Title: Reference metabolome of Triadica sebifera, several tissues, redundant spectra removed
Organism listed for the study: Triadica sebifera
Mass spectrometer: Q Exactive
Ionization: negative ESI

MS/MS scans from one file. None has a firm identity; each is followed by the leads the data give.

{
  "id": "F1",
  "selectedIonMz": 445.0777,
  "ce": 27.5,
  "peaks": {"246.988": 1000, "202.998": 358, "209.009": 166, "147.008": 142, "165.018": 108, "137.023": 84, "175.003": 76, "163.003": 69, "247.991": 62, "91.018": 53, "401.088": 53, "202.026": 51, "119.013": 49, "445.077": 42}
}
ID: Likely formula C21H18O11 ([M-H]-, ion C21H17O11-). Estimated probability 0.85.
Assigned peaks: 209.009 C9H5O6- | 401.088 C20H17O9- (CO2 lost) | 445.077 C21H17O11- (precursor)

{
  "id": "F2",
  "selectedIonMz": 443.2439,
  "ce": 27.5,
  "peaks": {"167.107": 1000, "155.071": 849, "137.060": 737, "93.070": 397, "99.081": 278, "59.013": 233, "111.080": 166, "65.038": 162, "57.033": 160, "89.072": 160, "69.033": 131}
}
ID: Ion formula probably C26H35O6-.

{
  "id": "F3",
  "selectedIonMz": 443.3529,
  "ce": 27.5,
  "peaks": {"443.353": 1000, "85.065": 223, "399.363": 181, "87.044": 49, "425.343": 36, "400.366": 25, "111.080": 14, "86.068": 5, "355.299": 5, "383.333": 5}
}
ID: Ion formula probably C29H47O3-.

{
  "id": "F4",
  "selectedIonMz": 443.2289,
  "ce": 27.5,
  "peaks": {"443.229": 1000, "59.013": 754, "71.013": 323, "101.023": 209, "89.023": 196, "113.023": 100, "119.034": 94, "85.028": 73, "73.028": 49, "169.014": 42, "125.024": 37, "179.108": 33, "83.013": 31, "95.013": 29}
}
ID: Ion formula probably C22H35O9-.

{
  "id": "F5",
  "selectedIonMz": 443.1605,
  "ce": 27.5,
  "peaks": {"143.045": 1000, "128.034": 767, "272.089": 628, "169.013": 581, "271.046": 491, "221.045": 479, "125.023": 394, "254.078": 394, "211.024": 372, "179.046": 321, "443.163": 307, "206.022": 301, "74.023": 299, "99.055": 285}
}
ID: Ion formula probably C18H27N4O7S-. Estimated probability 0.59.
Chance of each structure for C18H28N4O7S [M-H]-: NC(CCC(=O)NC(CSC1CCN2CC=C(CO)C12)C(=O)NCC(=O)O)C(=O)O (0.09) | NC(CCC(=O)NC(CSC1CC(=O)C2CCCCN12)C(=O)NCC(=O)O)C(=O)O (in silico) (0.05) | something else (0.86)
Assigned peaks: 125.023 C4H3N3O2-• | 143.045 C5H7N2O3- | 169.013 C5H3N3O4-• | 179.046 C8H7N2O3- | 211.024 C9H7O6- | 254.078 C10H12N3O5- | 271.046 C9H9N3O7-• | 272.089 C10H14N3O6- | 443.163 C18H27N4O7S- (precursor)

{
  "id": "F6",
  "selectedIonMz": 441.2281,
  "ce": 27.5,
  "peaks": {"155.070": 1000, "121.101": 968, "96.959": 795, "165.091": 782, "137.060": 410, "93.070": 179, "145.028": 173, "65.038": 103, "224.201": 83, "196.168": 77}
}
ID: Ion formula probably C26H33O6-.

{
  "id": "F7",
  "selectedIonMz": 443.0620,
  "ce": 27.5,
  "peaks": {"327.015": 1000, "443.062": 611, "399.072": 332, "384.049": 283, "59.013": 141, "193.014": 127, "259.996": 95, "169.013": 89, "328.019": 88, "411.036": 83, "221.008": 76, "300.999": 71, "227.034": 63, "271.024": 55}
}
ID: Ion formula probably C21H15O11-. Estimated probability 0.83.
Assigned peaks: 193.014 C9H5O5- | 227.034 C13H7O4- | 384.049 C19H12O9-• | 399.072 C20H15O9- (CO2 lost) | 411.036 C20H11O10- (CH4O lost) | 443.062 C21H15O11- (precursor)

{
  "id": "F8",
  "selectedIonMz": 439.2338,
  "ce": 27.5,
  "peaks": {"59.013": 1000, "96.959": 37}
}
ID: Ion formula probably C23H35O8-.

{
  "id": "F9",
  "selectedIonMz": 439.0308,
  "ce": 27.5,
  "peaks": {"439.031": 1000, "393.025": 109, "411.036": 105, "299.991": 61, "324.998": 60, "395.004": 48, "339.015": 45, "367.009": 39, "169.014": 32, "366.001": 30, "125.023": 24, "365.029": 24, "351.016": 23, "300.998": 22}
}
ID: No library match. No formula scored well. Losses from the precursor: CO to 411.036, CH2O2 to 393.025.

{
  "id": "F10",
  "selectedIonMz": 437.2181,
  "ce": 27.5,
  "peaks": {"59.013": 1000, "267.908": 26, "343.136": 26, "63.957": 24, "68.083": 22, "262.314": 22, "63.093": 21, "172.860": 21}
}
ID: Ion formula probably C23H33O8-.

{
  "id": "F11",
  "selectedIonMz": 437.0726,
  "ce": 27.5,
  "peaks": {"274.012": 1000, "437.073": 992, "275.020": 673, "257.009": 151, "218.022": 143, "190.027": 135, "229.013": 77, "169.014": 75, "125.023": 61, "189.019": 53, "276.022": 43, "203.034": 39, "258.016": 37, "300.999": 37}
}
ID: [M-H]- of C19H18O12; a weak lead is O=c1c2cc(O)c(O)cc2oc2cc(O)c(OC3OC(CO)C(O)C(O)C3O)c(O)c12 or something close to it. Estimated probability 0.51.
Assigned peaks: 169.014 C7H5O5- | 190.027 C10H6O4-• | 218.022 C11H6O5-• | 275.020 C13H7O7- | 437.073 C19H17O12- (precursor)

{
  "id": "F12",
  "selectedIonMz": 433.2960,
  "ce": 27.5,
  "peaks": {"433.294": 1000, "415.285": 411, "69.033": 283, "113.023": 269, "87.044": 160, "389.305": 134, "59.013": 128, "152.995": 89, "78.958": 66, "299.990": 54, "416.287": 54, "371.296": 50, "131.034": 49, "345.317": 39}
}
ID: Likely formula C26H42O5 ([M-H]-, ion C26H41O5-).

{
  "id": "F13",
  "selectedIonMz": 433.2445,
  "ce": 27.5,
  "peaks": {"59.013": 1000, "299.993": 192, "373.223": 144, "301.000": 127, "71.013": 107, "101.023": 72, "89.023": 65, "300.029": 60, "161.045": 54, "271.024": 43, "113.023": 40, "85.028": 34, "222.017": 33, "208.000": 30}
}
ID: Ion formula probably C21H37O9-.

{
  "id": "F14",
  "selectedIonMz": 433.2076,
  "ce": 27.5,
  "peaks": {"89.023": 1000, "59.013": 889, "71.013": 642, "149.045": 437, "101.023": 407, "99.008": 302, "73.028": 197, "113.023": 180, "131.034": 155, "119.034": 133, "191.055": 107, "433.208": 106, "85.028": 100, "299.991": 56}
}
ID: Ion formula probably C20H33O10-. This spectrum alone may not be enough to confirm it.

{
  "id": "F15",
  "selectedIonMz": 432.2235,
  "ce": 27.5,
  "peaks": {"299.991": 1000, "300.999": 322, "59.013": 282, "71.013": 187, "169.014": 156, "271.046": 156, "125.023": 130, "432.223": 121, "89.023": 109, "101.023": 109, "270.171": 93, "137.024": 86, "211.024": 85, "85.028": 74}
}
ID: Ion formula probably C20H34NO9-. Some main peaks are unassigned, so the spectrum may be mixed.

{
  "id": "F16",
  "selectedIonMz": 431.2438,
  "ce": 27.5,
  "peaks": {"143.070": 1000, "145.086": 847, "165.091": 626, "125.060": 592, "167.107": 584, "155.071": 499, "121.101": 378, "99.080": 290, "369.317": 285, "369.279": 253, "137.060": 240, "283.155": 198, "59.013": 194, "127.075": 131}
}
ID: Composition C25H35O6-; not identified further.

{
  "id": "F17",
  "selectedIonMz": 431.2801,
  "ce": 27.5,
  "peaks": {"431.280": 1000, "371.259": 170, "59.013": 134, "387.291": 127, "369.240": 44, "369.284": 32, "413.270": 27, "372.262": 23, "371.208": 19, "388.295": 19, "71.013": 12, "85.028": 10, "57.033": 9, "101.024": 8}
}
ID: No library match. No formula scored well. Losses from the precursor: H2O to 413.270, CO2 to 387.291, C2H4O2 to 371.259.

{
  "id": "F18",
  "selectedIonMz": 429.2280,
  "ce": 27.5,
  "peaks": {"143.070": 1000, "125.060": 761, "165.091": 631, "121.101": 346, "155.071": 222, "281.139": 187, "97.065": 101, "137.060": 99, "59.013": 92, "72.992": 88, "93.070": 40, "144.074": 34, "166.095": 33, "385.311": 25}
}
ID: Ion formula probably C25H33O6-.

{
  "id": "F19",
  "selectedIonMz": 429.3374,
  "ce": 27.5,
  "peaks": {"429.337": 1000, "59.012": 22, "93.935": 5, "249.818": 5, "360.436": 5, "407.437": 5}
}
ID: Ion formula probably C28H45O3-.

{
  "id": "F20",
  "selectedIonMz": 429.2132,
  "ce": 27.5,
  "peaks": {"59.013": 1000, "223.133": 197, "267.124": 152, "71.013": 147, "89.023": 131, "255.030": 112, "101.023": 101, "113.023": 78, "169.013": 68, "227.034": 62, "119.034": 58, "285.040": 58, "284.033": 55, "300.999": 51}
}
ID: Ion formula probably C21H33O9-. This spectrum alone may not be enough to confirm it.

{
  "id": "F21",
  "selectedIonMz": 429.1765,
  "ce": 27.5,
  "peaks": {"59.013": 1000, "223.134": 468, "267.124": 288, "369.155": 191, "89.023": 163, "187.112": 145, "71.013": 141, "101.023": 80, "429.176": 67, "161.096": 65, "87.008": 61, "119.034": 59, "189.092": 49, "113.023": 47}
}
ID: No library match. No formula scored well. Losses from the precursor: C2H4O2 to 369.155, C6H10O5 to 267.124.

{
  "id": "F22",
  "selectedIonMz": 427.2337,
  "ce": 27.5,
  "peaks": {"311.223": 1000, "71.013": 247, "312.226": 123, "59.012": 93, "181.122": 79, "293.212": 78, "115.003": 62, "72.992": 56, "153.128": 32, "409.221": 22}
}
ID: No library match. Tentative formulas, best first: C23H31N4O4-, score 0.25.

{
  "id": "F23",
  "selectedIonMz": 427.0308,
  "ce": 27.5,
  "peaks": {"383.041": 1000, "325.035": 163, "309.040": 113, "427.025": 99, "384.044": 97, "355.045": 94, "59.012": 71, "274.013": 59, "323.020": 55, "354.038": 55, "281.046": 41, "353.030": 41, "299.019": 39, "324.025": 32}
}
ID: Ion formula probably C20H11O11-. Estimated probability 0.61.
Assigned peaks: 281.046 C16H9O5- | 309.040 C17H9O6- | 325.035 C17H9O7- | 355.045 C18H11O8- (C2O3 lost) | 383.041 C19H11O9- (CO2 lost)

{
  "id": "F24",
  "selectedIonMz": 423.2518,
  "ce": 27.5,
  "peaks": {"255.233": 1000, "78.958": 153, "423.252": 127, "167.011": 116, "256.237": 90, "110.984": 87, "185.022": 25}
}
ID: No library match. Tentative formulas, best first: C20H40O7P-, score 0.50.

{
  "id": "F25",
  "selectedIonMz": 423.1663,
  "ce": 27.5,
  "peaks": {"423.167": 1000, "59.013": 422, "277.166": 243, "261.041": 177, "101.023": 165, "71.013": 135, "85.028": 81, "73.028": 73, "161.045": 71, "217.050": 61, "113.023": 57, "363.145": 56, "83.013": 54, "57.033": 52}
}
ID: Composition C21H27O9-; not identified further.

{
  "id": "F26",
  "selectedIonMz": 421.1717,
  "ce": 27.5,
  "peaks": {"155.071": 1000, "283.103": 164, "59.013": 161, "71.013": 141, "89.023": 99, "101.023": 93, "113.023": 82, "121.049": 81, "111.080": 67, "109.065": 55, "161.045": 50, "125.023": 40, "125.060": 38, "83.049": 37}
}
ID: Likely formula C18H30O11 ([M-H]-, ion C18H29O11-).

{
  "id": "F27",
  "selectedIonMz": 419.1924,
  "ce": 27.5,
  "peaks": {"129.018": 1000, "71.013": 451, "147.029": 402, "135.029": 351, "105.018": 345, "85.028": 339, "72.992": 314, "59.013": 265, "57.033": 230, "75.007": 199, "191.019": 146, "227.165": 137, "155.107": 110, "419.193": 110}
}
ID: Likely formula C19H32O10 ([M-H]-, ion C19H31O10-).

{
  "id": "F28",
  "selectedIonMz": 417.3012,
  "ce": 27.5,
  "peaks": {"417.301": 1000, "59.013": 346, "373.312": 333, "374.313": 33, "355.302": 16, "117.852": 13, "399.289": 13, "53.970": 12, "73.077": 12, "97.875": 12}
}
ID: Likely formula C26H42O4 ([M-H]-, ion C26H41O4-).

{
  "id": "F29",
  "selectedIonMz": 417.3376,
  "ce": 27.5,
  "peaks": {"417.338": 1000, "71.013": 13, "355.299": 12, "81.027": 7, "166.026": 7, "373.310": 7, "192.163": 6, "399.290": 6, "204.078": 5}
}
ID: Ion formula probably C27H45O3-.
